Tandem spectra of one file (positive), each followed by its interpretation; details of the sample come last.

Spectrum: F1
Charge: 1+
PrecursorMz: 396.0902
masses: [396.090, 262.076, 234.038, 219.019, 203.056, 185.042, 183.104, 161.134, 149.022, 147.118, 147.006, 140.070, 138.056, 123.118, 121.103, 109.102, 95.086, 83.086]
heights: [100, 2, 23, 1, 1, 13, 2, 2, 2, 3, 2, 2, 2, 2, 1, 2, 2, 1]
ann: ["C15H19NNaO10+ (precursor)", null, "C9H9NNaO5+", null, "C8H11O6+", "C6H10NaO5+", null, null, "C6H6NaO3+", null, "C6H4NaO3+", null, null, "C9H15+", null, "C8H13+", "C7H11+", "C6H11+"]
Result: Ion formula probably C15H19NNaO10+. This scan alone may not settle the call. Eluted at 69 s.
Structure candidates for C15H19NO10 [M+Na]+, most likely first: DIMBOA + O-Hex, COc1ccc2c(c1)OC(OC1OC(CO)C(O)C(O)C1O)C(=O)N2O (0.19) | none of these (0.81)

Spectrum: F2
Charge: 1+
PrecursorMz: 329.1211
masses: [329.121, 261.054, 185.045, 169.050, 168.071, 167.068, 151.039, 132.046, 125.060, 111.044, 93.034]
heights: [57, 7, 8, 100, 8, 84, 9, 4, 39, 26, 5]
ann: ["C13H22NaO8+ (precursor)", null, "C8H9O5+", "C8H9O4+", null, "C7H12NaO3+", "C8H7O3+", null, "C7H9O2+", "C6H7O2+", "C6H5O+"]
Result: Ion C13H22NaO8+, likely [M+Na]+ of C13H22O8; structure open. Eluted at 64 s.

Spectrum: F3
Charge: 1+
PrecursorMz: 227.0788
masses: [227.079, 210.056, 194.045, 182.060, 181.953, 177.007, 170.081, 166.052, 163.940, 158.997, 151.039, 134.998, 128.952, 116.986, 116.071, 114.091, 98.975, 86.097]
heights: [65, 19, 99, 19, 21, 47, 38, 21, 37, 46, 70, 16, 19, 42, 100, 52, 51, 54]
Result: The ion is C11H12N2NaO2+. Another ion of the same compound would help confirm this. Eluted at 63 s.

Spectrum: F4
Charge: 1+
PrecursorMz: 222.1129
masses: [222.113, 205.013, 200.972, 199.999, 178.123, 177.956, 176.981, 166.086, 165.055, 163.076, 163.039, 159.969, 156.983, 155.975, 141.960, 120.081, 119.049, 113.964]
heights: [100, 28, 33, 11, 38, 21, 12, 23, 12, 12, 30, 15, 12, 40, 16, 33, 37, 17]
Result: The ion is C12H16NO3+. Eluted at 61 s.

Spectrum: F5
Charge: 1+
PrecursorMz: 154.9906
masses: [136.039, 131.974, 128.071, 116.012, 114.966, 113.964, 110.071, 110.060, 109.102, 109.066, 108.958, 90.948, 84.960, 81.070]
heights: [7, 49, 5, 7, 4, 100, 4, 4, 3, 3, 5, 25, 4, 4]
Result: Reads as inorganic or metal-containing ion. Eluted at 57 s.

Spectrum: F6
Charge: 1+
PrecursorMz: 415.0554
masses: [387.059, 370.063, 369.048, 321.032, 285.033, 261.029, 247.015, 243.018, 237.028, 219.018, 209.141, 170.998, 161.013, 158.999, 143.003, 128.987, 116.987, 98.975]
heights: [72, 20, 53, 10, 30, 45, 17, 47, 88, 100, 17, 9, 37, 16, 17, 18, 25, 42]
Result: Reads as metal adduct ion. Eluted at 65 s.

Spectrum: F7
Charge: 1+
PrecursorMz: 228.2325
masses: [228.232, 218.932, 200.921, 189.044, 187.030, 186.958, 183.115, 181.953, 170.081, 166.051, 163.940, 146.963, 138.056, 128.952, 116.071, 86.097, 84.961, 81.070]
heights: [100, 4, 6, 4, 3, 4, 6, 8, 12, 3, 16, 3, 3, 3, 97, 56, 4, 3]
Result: Reads as inorganic or metal-containing ion. This scan alone may not settle the call. Eluted at 57 s.

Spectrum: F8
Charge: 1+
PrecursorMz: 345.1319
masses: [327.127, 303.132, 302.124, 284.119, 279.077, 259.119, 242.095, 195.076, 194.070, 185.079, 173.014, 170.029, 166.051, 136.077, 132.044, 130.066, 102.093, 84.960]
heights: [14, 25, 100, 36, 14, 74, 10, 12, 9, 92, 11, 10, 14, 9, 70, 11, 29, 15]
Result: By mass alone: 136.077 C8H10NO+. No confident formula. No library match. Eluted at 64 s.

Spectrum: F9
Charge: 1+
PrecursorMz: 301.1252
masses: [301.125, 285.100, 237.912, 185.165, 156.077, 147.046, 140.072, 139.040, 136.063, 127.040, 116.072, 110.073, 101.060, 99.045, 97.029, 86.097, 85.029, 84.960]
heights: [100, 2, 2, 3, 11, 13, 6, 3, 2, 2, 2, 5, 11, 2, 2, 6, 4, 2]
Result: By mass alone: 101.060 C5H9O2+, 99.045 C5H7O2+, 97.029 C5H5O2+, 86.097 C5H12N+, 85.029 C4H5O2+. Possible markers: 86.097 (leucine or isoleucine immonium). No confident formula. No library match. Eluted at 60 s.

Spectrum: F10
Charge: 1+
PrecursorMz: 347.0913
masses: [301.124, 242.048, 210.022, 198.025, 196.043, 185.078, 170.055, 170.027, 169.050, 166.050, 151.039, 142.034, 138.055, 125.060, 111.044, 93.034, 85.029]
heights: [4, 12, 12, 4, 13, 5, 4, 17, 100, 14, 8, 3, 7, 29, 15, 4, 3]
ann: [null, "C10H12NO4S+", "C9H8NO3S+", null, "C9H10NO2S+", null, null, "C7H8NO2S+", "C8H9O4+", "C8H8NO3+", "C8H7O3+", null, "C7H8NO2+", "C7H9O2+", "C6H7O2+", null, null]
Result: Ion C13H19N2O7S+, likely [M+H]+ of C13H18N2O7S; structure open. This scan alone may not settle the call. Eluted at 61 s.

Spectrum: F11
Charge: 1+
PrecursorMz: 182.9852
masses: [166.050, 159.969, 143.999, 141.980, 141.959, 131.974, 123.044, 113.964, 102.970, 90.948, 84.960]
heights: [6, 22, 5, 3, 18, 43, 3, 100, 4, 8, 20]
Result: Reads as inorganic or metal-containing ion. Eluted at 71 s.

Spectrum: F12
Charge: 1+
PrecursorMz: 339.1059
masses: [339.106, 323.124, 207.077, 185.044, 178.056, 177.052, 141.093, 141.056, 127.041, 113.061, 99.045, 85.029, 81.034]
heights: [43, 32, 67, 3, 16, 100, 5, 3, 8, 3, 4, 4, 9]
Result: The ion is C14H20NaO8+. This scan alone may not settle the call. Eluted at 61 s.

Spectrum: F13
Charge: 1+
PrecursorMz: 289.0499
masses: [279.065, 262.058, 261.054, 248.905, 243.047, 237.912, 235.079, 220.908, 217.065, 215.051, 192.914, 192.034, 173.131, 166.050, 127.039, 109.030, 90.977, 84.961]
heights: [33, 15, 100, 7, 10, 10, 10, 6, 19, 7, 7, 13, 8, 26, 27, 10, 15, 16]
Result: Probably not a sample metabolite as such: iron adduct ion, FeC12H18O3Na+. This scan alone may not settle the call. Eluted at 67 s.

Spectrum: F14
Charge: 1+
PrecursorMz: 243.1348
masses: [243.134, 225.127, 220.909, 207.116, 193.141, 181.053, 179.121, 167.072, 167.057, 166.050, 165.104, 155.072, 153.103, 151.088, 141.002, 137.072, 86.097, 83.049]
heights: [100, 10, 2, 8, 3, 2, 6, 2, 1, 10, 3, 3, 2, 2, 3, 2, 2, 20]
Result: Ion formula probably C11H19N2O4+. This scan alone may not settle the call. Eluted at 71 s.

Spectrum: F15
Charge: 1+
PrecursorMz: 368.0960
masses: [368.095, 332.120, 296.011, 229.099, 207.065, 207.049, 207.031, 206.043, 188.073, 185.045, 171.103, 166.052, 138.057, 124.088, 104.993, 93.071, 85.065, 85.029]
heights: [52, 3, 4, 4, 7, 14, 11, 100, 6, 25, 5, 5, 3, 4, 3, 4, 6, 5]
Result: Mass differences fit C6H10O5 to 206.043. By mass alone: 85.065 C5H9O+. No confident formula. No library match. Eluted at 61 s.

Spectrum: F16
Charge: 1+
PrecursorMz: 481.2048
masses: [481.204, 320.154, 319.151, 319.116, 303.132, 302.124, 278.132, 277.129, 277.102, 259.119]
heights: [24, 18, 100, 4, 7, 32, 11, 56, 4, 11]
ann: ["C19H33N2O12+ (precursor)", null, "C13H23N2O7+", null, null, "C13H20NO7+", null, "C12H21O7+", null, "C12H19O6+"]
Result: Ion formula probably C19H33N2O12+. This scan alone may not settle the call. Eluted at 68 s.

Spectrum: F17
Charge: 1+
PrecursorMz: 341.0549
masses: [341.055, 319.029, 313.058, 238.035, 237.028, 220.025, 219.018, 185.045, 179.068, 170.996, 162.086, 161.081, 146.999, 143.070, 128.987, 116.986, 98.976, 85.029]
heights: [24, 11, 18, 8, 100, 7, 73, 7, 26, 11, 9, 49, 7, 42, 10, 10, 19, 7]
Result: By mass alone: 143.070 C7H11O3+. No confident formula. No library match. Eluted at 73 s.

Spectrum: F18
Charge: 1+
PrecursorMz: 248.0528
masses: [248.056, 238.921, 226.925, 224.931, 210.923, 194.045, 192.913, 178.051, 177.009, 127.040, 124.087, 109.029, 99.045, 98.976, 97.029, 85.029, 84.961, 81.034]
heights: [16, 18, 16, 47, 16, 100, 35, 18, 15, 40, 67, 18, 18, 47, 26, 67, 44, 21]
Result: Probably not a sample metabolite as such: iron adduct ion, FeC9H20O2S+. Eluted at 67 s.

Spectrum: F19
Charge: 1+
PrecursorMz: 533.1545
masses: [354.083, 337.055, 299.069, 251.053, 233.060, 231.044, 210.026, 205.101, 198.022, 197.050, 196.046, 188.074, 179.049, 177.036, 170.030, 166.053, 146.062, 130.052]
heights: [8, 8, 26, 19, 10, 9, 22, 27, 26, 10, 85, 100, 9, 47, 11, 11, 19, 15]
ann: ["C15H16NO9+", null, "C12H15N2O5S+", "C16H11OS+", null, null, null, null, "C8H8NO3S+", null, "C5H10NO7+", "C8H14NO2S+", null, "C8H7N3S+•", "C3H8NO7+", "C5H12NO3S+", null, "C8H6N2+•"]
Result: Ion C20H29N4O11S+, likely [M+H]+ of C20H28N4O11S; structure open. This scan alone may not settle the call. Eluted at 65 s.

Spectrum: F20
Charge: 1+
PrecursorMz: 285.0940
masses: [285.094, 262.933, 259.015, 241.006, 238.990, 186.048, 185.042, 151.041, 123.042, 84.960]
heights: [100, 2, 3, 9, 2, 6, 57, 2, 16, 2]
ann: ["C11H18NaO7+ (precursor)", null, null, null, null, null, "C6H10NaO5+", null, "C5H8NaO2+", null]
Result: Ion C11H18NaO7+, likely [M+Na]+ of C11H18O7; structure open. This scan alone may not settle the call. Eluted at 72 s.

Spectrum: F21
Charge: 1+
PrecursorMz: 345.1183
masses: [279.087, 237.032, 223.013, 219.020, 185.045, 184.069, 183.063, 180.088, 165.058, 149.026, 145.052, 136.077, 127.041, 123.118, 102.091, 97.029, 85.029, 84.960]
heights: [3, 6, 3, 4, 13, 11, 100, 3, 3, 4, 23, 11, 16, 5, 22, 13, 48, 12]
ann: [null, null, null, null, "C8H9O5+", null, "C7H12NaO4+", null, null, null, null, null, null, "C9H15+", null, null, "C4H5O2+", null]
Result: Ion formula probably C13H22NaO9+. Eluted at 73 s.

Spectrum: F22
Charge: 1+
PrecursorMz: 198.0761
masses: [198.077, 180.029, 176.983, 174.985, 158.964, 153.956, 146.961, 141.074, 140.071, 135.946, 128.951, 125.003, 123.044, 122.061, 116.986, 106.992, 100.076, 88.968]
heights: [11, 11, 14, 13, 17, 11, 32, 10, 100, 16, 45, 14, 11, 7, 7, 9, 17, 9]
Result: Ion formula probably C9H12NO4+. This scan alone may not settle the call. Much of the strong signal is not assigned to this ion. Eluted at 64 s.

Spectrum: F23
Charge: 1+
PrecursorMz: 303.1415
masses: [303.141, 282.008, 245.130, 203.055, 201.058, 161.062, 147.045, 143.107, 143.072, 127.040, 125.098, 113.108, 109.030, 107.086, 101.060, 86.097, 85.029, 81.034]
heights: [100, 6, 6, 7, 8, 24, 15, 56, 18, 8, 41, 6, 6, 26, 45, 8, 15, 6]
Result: By mass alone: 143.107 C8H15O2+, 107.086 C8H11+, 86.097 C5H12N+, 81.034 C5H5O+. No confident formula. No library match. Eluted at 57 s.

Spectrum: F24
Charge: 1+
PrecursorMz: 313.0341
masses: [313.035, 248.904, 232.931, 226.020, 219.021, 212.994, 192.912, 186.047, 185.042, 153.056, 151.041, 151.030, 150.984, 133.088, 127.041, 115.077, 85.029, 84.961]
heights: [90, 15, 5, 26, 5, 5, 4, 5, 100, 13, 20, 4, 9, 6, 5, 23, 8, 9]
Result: Reads as inorganic or metal-containing ion. This scan alone may not settle the call. Eluted at 74 s.

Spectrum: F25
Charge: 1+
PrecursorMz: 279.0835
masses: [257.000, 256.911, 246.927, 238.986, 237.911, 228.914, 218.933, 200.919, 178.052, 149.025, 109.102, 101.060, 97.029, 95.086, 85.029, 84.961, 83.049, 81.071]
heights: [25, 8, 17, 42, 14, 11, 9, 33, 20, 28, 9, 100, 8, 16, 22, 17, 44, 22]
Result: By mass alone: 101.060 C5H9O2+, 97.029 C5H5O2+, 95.086 C7H11+, 83.049 C5H7O+. No confident formula. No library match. Eluted at 70 s.

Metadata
Organism: Zea mays
Acquired on: Q-Exactive
Preparation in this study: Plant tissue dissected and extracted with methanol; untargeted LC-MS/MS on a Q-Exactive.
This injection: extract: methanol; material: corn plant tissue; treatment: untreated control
Title: Corn-Bacillus Interaction V
